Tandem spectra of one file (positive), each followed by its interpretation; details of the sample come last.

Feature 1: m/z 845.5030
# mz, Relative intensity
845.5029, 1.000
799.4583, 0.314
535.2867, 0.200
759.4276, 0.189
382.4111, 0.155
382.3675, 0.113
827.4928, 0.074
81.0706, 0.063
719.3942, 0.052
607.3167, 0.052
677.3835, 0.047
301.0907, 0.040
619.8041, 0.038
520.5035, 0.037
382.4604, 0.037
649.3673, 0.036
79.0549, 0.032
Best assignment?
Neutral losses: H2O to 827.4928. Low-mass fragments fit 81.0706 C6H9+, 79.0549 C6H7+. Retention time: 328 s.

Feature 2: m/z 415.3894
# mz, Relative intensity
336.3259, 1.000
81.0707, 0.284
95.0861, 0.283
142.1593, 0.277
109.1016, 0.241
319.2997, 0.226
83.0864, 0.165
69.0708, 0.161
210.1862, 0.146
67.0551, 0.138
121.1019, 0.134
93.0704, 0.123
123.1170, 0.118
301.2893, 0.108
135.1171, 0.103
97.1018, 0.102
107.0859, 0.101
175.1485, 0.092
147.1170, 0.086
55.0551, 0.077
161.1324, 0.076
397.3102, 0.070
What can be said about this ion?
Formula candidates: C24H51N2O3+ 0.56. Top candidate: [M+H]+ of C24H50N2O3. Under C24H51N2O3+: fragments: 336.3259 C22H42NO+, 319.2997 C22H39O+, 301.2893 C22H37+, 210.1862 C13H24NO+, 175.1485 C13H19+, 161.1324 C12H17+, 147.1170 C11H15+, 142.1593 C9H20N+, 135.1171 C10H15+, 123.1170 C9H15+, 121.1019 C9H13+, 109.1016 C8H13+, 107.0859 C8H11+, 97.1018 C7H13+, 95.0861 C7H11+, 93.0704 C7H9+, 83.0864 C6H11+, 81.0707 C6H9+, 69.0708 C5H9+, 67.0551 C5H7+, 55.0551 C4H7+. Retention time: 329 s.

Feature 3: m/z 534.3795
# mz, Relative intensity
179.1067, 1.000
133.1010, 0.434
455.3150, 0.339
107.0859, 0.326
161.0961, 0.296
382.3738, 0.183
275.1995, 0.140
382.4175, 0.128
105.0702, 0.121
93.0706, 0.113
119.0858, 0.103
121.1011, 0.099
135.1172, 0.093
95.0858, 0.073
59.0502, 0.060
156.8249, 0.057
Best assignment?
Tentative composition C31H52NO6+. Retention time: 330 s.
Annotated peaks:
  59.0502 C3H7O+
  93.0706 C7H9+
  95.0858 C7H11+
  105.0702 C8H9+
  107.0859 C8H11+
  119.0858 C9H11+
  121.1011 C9H13+
  133.1010 C10H13+
  135.1172 C10H15+
  161.0961 C11H13O+
  179.1067 C11H15O2+
  275.1995 C18H27O2+
  455.3150 C29H43O4+ (C2H9NO2 lost)

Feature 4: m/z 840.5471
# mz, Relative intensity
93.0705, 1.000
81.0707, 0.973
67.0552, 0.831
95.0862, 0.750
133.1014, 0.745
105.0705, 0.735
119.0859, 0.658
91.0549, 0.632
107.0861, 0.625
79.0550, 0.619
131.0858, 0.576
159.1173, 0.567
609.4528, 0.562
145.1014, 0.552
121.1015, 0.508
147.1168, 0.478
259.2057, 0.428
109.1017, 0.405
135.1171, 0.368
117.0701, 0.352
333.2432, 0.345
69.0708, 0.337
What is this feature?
Low-mass fragments fit 159.1173 C12H15+, 147.1168 C11H15+, 145.1014 C11H13+, 135.1171 C10H15+, 133.1014 C10H13+, 131.0858 C10H11+, 121.1015 C9H13+, 119.0859 C9H11+, 117.0701 C9H9+, 109.1017 C8H13+, 107.0861 C8H11+, 105.0705 C8H9+, 95.0862 C7H11+, 93.0705 C7H9+, 91.0549 C7H7+, 81.0707 C6H9+, 79.0550 C6H7+, 69.0708 C5H9+, 67.0552 C5H7+. Often a marker: 91.0549 (benzyl or tropylium); isomers are possible. Retention time: 330 s.

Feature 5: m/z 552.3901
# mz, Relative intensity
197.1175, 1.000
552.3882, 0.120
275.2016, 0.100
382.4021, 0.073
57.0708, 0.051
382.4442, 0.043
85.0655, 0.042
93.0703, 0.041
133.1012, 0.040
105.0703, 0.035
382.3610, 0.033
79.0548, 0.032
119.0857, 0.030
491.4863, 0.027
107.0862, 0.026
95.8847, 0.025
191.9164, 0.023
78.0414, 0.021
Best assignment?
Tentative composition C31H54NO7+. Another ion of the same compound would help confirm this. Retention time: 330 s.
Annotated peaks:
  57.0708 C4H9+
  85.0655 C5H9O+
  93.0703 C7H9+
  133.1012 C10H13+
  197.1175 C11H17O3+
  275.2016 C18H27O2+
  552.3882 C31H54NO7+ precursor

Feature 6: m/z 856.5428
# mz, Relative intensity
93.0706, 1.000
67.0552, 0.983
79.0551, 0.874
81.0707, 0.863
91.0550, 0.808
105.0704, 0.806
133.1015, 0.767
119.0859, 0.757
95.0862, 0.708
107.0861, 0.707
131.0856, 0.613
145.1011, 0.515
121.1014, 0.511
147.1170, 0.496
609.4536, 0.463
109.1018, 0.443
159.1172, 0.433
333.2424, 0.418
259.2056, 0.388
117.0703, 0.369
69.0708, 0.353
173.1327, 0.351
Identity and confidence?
Low-mass fragments fit 173.1327 C13H17+, 159.1172 C12H15+, 147.1170 C11H15+, 145.1011 C11H13+, 133.1015 C10H13+, 131.0856 C10H11+, 121.1014 C9H13+, 119.0859 C9H11+, 117.0703 C9H9+, 109.1018 C8H13+, 107.0861 C8H11+, 105.0704 C8H9+, 95.0862 C7H11+, 93.0706 C7H9+, 91.0550 C7H7+, 81.0707 C6H9+, 79.0551 C6H7+, 69.0708 C5H9+, 67.0552 C5H7+. Often a marker: 91.0550 (benzyl or tropylium); isomers are possible. Retention time: 330 s.

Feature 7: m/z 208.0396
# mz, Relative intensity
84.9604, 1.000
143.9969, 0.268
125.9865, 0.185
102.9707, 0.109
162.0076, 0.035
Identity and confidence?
Probably not a sample metabolite as such: calcium adduct ion, CaC7H10N3O2+. Retention time: 332 s.

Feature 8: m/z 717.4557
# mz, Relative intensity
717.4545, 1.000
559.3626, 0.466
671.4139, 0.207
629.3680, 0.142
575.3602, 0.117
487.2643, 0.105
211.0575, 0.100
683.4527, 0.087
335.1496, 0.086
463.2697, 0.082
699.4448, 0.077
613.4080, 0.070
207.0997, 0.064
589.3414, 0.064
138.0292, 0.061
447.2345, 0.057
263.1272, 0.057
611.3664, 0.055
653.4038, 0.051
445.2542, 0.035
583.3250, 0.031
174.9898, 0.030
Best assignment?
Neutral losses: H2O to 699.4448, C2H6O to 671.4139. Low-mass fragments fit 138.0292 C5H4N3O2+. Formula candidates: C37H61N6O8+ 0.09. Retention time: 333 s.

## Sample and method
Organism or sample type: Persicaria chinensis
MS platform: Q Exactive
Preparation in this study: Leaves extracted with 100% ethyl acetate, C18 solid phase extraction, reverse phase C18 LC-MS on Q Exactive, positive electrospray ionization.
Study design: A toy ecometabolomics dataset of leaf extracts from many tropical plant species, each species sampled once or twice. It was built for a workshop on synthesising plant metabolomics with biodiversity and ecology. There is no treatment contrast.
Material: leaves
Method: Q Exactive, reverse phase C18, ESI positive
Extract: ethyl acetate (100%)
Title: sdiv ecometabolomics toydataset
Tags: ecometabolomics
